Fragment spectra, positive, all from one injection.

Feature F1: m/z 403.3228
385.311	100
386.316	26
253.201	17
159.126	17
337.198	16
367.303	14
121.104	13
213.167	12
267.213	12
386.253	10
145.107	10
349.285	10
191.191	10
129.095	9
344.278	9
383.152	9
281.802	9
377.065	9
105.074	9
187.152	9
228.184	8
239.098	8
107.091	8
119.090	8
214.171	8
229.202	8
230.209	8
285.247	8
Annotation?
Best ion formula, uncertain: C26H43O3+. It comes off at 267 s.

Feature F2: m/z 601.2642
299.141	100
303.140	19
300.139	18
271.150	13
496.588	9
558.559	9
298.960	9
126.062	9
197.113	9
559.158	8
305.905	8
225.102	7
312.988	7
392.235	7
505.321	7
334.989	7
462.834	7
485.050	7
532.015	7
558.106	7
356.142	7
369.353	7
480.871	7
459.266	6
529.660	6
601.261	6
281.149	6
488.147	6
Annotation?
Ion C33H37N4O7+, likely [M+H]+ of C33H36N4O7; structure open. This scan alone may not settle the call. It comes off at 267 s.
Peak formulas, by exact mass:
- 197.113 C6H17N2O5+
- 225.102 C14H13N2O+
- 281.149 C14H21N2O4+
- 300.139 C21H18NO+
- 303.140 C21H19O2+
- 356.142 C22H18N3O2+
- 459.266 C29H35N2O3+
- 488.147 C26H22N3O7+
- 601.261 C33H37N4O7+ (precursor)

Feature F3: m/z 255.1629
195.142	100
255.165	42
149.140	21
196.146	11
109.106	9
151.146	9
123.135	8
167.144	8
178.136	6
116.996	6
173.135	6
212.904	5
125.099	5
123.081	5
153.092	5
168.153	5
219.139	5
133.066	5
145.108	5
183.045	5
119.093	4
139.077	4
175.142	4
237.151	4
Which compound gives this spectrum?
Precursor loses C2H4O2 to 195.142. No formula scored well. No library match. It comes off at 259 s.

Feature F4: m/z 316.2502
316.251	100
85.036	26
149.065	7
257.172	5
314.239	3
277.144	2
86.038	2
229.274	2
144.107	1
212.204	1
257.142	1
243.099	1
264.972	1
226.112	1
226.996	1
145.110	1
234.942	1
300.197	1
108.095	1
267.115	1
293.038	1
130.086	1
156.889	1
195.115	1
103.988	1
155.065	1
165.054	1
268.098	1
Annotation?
The ion is C17H34NO4+. This scan alone may not settle the call. It comes off at 258 s.

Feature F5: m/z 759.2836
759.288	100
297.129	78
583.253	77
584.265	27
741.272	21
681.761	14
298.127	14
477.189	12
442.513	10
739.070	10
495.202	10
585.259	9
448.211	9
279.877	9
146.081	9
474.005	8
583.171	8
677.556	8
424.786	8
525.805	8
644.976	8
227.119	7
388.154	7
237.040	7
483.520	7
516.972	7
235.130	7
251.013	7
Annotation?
Best ion formula, uncertain: C36H48NaO16+. It comes off at 257 s.
Peak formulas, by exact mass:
- 235.130 C12H20NaO3+
- 237.040 C11H9O6+
- 297.129 C22H17O+
- 741.272 C36H46NaO15+
- 759.288 C36H48NaO16+ (precursor)

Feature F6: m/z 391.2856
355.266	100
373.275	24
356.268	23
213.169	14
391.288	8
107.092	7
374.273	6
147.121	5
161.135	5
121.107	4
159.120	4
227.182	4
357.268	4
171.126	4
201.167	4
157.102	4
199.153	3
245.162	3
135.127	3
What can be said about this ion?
Likely cholic acid, CC(CCC(=O)O)C1CCC2C3C(O)CC4CC(O)CCC4(C)C3CC(O)C12C or a close isomer (C24H40O5, [M+H-H2O]+). This scan alone may not settle the call. It comes off at 272 s.
Candidates, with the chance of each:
- cholic acid, CC(CCC(=O)O)C1CCC2C3C(O)CC4CC(O)CCC4(C)C3CC(O)C12C as [M+H-H2O]+, p=0.15
- 3a,4b,12a-Trihydroxy-5b-cholanoic acid, CC(CCC(=O)O)C1CCC2C3CCC4C(O)C(O)CCC4(C)C3CC(O)C12C as [M+H-H2O]+, p=0.05
- CC(CCC(=O)O)C1CCC2C3CCC4(O)CC(O)CCC4(C)C3CC(O)C12C as [M+H-H2O]+, p=0.05
- 3beta-Hydroxy-11-oxo-5beta-cholan-24-oic Acid, CC(CCC(=O)O)C1CCC2C3CCC4CC(O)CCC4(C)C3C(=O)CC12C as [M+H]+, p=0.04
- 6a,12a-Dihydroxylithocholic acid, CC(CCC(=O)O)C1CCC2C3CC(O)C4CC(O)CCC4(C)C3CC(O)C12C as [M+H-H2O]+, p=0.04
- not listed, p=0.67
Peak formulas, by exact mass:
- 355.266 C24H35O2+
- 373.275 C24H37O3+
- 391.288 C24H39O4+ (precursor)

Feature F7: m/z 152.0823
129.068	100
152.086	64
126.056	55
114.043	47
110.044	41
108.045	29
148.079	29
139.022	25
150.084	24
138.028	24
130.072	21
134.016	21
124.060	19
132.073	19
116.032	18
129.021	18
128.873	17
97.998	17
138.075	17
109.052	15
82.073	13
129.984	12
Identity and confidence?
No formula scored well. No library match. It comes off at 270 s.

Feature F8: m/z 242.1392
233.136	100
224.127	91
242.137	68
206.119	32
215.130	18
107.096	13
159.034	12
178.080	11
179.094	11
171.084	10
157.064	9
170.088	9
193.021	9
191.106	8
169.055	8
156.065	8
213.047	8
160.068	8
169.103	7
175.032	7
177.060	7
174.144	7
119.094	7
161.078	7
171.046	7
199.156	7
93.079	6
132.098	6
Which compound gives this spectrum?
Ion C12H20NO4+, likely [M+H]+ of C12H19NO4; structure open. It comes off at 272 s.

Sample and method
Organism: Homo sapiens
Acquired on: impact
Time: day 2
Extract: ethanol-water (9:1)
Material: feces
Method: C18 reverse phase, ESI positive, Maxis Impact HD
Clinical group: healthy
Project: Malawi Legume Study
Repository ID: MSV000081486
